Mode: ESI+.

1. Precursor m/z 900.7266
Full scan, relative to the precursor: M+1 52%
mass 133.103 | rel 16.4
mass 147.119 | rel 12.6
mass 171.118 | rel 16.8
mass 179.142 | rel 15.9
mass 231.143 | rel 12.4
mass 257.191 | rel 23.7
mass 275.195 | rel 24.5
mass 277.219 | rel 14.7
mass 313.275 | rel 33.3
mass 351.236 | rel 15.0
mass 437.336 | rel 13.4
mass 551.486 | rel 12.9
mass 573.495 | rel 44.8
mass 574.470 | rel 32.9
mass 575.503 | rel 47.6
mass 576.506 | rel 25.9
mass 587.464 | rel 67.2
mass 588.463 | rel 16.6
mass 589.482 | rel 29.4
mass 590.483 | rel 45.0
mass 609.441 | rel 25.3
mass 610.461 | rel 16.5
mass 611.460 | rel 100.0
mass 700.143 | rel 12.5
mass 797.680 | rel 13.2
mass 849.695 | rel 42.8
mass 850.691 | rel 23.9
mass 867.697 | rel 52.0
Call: Tentative composition C55H98NO8+. It comes off at 349 s. CE 20.

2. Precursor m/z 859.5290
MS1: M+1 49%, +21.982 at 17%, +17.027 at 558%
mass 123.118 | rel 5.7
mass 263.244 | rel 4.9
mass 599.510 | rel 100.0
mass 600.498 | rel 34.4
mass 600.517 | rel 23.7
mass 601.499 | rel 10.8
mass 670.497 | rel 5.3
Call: Tentative composition C45H80O13P+. This scan alone may not settle the call. It comes off at 222 s. CE 20.

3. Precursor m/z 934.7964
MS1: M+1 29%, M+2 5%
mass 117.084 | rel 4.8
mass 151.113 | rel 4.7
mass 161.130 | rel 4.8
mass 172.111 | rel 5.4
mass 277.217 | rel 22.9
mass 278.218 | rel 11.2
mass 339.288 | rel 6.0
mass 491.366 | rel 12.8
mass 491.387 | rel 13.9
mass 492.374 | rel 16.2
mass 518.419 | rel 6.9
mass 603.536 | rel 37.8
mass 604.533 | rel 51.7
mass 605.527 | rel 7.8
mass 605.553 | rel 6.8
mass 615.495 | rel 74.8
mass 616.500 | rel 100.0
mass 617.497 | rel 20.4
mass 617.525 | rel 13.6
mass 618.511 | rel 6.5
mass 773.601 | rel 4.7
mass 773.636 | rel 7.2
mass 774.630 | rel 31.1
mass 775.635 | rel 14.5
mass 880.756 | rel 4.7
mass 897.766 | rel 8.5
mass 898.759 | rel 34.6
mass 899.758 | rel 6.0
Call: Tentative composition C57H106NO8+. What was isolated is the M+2 isotope of that ion. Estimated probability 0.89. It comes off at 393 s. CE 20.

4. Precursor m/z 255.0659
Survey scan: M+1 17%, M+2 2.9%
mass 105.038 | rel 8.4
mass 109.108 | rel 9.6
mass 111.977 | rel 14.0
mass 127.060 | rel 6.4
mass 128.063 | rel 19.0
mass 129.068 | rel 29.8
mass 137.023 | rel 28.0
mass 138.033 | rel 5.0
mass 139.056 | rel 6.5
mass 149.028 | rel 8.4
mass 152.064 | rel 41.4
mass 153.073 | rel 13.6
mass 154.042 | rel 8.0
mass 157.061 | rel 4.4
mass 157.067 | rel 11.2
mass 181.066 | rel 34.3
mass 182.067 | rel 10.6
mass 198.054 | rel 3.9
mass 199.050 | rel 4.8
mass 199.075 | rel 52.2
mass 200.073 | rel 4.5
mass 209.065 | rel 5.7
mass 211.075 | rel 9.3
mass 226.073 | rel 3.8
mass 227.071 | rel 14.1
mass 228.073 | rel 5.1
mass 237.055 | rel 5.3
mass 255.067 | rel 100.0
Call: Mass differences fit CO to 227.071, C2H2O3 to 181.066. Formula: undetermined. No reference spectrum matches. It comes off at 21 s. CE 20.

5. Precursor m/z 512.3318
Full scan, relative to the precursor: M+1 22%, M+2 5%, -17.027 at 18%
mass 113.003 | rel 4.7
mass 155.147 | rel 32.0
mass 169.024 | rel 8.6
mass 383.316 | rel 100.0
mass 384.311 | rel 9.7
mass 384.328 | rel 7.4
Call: Likely CCCCCCCCCC(=O)OCC(COP(=O)(O)OC)OC(=O)CCCCCCCCC (C24H47O8P, [M+NH4]+). Estimated probability 0.81. It comes off at 132 s. CE 20.
Annotated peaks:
  383.316 C23H43O4+ (*CC(COC(=O)CCCCCCCCC)OC(=O)CCCCCCCCC)
  384.311 C22H42NO4+ (C2H9O4P lost)
Candidates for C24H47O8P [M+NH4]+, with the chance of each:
  0.81 CCCCCCCCCC(=O)OCC(COP(=O)(O)OC)OC(=O)CCCCCCCCC
  0.19 not listed

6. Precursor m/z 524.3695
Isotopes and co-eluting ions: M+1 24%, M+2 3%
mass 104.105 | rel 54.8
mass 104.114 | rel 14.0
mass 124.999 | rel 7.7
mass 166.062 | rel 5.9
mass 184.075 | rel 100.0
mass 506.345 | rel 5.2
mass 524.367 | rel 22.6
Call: The ion is C26H55NO7P+. This scan alone may not settle the call. Estimated probability 0.97. It comes off at 144 s. CE 20.
Annotated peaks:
  124.999 C2H6O4P+
  166.062 C5H13NO3P+
  184.075 C12H10NO+
  524.367 C26H55NO7P+ precursor

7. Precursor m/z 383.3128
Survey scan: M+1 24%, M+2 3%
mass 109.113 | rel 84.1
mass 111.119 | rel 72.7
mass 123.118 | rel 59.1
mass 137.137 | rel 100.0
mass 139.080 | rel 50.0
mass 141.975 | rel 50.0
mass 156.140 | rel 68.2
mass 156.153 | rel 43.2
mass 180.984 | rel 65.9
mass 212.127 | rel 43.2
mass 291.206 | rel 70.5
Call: Tentative composition C23H43O4+. Possibly formed in the source. Much of the strong signal is not assigned to this ion. It comes off at 133 s. CE 20.

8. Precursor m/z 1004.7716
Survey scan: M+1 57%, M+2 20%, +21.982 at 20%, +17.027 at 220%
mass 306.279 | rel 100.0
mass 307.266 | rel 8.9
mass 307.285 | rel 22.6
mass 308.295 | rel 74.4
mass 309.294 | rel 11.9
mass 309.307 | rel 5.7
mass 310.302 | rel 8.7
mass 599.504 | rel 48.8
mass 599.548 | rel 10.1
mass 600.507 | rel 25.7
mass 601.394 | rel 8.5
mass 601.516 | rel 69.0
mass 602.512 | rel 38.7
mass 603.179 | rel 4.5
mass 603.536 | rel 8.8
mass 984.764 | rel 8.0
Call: Ion C59H107NO9P+, likely [M+H]+ of C59H106NO9P; structure open. Likely class: Glycerophospholipids. Estimated probability 0.91. It comes off at 360 s. CE 20.
Annotated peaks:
  306.279 C20H36NO+
  308.295 C20H38NO+
  599.504 C39H67O4+
  601.516 C39H69O4+
  602.512 C38H68NO4+
  603.536 C39H71O4+
Candidates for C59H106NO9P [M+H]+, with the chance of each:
  0.30 CCCCCC=CCC=CCCCCCCCC(=O)NCCOP(=O)(O)OCC(COC(=O)CCCCCCCC=CCCCCCCCC)OC(=O)CCCCCCCC=CCC=CCCCCC
  0.70 not listed

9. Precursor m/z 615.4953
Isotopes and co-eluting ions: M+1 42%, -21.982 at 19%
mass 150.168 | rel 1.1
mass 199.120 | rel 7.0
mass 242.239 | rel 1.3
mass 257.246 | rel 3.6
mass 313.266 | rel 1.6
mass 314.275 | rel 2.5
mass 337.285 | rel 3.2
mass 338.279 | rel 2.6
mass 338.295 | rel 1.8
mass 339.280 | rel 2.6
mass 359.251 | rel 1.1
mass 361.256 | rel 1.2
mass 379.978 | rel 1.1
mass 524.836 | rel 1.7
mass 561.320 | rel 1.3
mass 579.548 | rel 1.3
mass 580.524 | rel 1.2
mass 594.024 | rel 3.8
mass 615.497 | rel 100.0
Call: Tentative composition C37H68NaO5+. This scan alone may not settle the call. It comes off at 316 s. CE 20.

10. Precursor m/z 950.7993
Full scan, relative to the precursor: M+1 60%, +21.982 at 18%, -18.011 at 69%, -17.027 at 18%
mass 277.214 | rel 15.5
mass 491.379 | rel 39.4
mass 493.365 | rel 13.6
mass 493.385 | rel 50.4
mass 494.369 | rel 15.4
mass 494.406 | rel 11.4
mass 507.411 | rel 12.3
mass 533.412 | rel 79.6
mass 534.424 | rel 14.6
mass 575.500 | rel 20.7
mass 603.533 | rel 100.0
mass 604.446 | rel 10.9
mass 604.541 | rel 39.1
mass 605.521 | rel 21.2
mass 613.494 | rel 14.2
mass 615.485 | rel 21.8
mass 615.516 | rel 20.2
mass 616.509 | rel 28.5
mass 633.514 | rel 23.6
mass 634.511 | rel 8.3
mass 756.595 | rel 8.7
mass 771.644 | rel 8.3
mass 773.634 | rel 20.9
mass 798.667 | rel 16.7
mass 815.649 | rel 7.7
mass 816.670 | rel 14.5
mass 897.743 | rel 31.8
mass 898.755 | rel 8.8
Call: Tentative composition C57H108NO9+. Estimated probability 0.61. It comes off at 359 s. CE 20.
Annotated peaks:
  493.365 C33H49O3+
  493.385 C37H49+
  494.369 C25H52NO8+
  494.406 C26H56NO7+
  575.500 C37H67O4+
  603.533 C39H71O4+
  604.541 C39H72O4+•
  615.485 C35H67O8+
  615.516 C36H71O7+
  616.509 C39H68O5+•
  756.595 C43H82NO9+ (C14H26 lost)

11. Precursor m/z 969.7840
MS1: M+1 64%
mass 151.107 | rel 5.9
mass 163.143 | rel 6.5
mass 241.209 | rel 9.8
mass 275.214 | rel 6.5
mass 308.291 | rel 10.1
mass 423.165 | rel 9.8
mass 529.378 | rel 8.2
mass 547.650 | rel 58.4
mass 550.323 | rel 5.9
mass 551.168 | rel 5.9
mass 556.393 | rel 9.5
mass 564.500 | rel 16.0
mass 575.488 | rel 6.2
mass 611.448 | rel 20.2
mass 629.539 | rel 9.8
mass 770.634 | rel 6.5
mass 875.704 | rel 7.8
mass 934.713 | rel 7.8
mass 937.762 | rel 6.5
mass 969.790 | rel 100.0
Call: Tentative composition C59H105N2O8+. Another ion of the same compound would help confirm this. It comes off at 356 s. CE 20.

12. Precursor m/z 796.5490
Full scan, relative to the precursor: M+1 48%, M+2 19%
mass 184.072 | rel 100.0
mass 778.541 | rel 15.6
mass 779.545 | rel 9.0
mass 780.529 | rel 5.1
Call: Probably PC 36:5;O, C44H78NO9P, as [M+H]+. Estimated probability 0.88. It comes off at 179 s. CE 20.
Annotated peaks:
  184.072 C9H12O4+•
  778.541 C44H77NO8P+ (H2O lost)

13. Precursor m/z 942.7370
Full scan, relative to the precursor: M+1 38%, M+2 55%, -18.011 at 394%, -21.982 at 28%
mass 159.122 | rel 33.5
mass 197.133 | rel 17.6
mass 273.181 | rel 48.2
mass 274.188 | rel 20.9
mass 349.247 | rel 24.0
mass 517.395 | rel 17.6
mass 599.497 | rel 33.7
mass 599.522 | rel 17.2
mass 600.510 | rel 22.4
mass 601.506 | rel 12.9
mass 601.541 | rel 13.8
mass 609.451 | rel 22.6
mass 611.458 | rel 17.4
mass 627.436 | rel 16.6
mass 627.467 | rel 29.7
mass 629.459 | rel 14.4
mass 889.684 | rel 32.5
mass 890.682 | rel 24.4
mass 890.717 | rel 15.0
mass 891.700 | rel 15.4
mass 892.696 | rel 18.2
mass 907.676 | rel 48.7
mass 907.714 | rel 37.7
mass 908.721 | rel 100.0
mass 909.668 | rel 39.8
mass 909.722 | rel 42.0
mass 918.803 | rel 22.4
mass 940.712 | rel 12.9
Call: Tentative composition C57H100NO9+. Another ion of the same compound would help confirm this. It comes off at 323 s. CE 20.

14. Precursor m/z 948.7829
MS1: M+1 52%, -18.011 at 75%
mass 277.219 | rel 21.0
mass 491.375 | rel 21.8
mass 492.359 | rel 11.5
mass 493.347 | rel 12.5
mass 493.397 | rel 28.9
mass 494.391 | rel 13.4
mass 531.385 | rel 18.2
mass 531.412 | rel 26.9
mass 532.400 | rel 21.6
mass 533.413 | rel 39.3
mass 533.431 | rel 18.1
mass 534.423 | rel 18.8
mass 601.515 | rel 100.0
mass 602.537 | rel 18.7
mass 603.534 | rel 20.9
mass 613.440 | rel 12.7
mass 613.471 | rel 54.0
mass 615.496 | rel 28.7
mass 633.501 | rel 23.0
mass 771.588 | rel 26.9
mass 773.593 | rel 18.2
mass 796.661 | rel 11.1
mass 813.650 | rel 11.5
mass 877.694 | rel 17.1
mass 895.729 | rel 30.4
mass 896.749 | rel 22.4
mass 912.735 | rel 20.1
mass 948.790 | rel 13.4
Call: Tentative composition C57H106NO9+. Estimated probability 0.83. It comes off at 339 s. CE 20.
Annotated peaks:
  491.375 C30H51O5+
  492.359 C33H48O3+•
  493.347 C36H45O+
  494.391 C37H50+•
  532.400 C32H54NO5+
  601.515 C39H69O4+
  602.537 C35H72NO6+
  603.534 C39H71O4+
  613.471 C35H65O8+
  615.496 C39H67O5+
  896.749 C57H100O7+•
  948.790 C57H106NO9+ precursor

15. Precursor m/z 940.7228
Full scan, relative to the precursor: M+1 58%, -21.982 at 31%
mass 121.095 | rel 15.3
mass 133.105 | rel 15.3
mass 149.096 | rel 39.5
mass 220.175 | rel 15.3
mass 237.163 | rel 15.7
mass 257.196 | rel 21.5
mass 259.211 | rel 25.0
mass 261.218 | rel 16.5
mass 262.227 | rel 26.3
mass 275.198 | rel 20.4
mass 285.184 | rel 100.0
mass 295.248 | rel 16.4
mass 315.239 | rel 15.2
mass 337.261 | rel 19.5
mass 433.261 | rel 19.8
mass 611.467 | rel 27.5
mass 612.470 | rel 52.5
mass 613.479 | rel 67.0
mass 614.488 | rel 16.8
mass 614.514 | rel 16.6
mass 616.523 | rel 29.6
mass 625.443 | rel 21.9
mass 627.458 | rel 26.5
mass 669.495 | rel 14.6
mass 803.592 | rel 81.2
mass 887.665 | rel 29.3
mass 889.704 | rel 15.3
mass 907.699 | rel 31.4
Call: The ion is C57H98NO9+. This scan alone may not settle the call. Estimated probability 0.96. It comes off at 274 s. CE 20.
Annotated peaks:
  149.096 C10H13O+
  237.163 C18H21+
  285.184 C19H25O2+
  337.261 C20H35NO3+•
  433.261 C28H35NO3+•
  611.467 C39H63O5+
  613.479 C39H65O5+
  614.488 C39H66O5+•
  614.514 C39H68NO4+
  616.523 C43H68O2+•
  625.443 C39H61O6+
  669.495 C38H69O9+
  803.592 C47H81NO9+•
  889.704 C53H95NO9+•

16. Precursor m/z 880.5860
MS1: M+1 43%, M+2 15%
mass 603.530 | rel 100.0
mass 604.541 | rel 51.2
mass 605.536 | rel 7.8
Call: Tentative composition C45H87NO13P+. Estimated probability 0.82. It comes off at 253 s. CE 20.
Annotated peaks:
  604.541 C35H75NO4P+
  605.536 C35H73O7+

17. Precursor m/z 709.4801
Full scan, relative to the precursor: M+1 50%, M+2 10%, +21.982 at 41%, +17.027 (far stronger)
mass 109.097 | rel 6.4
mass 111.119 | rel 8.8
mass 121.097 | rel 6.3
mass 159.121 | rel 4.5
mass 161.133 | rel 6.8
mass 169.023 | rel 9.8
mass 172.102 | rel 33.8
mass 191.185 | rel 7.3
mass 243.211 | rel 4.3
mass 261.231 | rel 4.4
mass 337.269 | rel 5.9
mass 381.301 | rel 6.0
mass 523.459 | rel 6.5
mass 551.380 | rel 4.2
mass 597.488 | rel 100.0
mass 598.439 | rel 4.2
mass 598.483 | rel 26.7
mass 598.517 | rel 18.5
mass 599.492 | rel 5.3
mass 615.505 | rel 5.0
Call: By mass alone: 161.133 C12H17+, 121.097 C4H13N2O2+. Formula: undetermined. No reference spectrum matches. It comes off at 226 s. CE 20.

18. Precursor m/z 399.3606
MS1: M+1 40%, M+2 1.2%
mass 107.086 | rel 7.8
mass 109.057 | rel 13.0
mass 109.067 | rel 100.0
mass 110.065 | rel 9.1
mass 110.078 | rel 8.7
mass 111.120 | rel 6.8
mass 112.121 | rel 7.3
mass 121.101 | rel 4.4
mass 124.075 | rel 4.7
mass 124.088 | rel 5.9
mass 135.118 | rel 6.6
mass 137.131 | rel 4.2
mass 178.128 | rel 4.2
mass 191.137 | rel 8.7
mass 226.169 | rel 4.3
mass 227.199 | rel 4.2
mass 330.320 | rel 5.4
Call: Tentative composition C28H47O+. This scan alone may not settle the call. Much of the strong signal is not assigned to this ion. It comes off at 255 s. CE 20.

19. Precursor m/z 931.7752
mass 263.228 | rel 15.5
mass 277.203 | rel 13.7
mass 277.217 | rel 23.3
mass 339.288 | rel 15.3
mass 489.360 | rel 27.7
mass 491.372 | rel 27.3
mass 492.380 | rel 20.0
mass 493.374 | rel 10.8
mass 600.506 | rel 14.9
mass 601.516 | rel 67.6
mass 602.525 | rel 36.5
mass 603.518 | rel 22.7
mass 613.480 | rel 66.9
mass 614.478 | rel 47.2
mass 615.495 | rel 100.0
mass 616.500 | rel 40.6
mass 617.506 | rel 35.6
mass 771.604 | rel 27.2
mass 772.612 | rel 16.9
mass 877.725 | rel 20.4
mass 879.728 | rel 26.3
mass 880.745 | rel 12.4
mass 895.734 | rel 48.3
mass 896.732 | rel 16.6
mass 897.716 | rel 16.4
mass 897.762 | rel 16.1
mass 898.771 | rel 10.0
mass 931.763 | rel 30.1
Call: The ion is C57H104NO8+. What was isolated is the M+1 isotope of that ion. Estimated probability 0.96. It comes off at 370 s. CE 20.

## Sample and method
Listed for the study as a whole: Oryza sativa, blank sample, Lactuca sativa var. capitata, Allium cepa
Acquired on: Waters Xevo G2 Q-Tof
Sample: organism: Glycine max; cultivar: Kurofune edamame; tissue: seed
Dataset: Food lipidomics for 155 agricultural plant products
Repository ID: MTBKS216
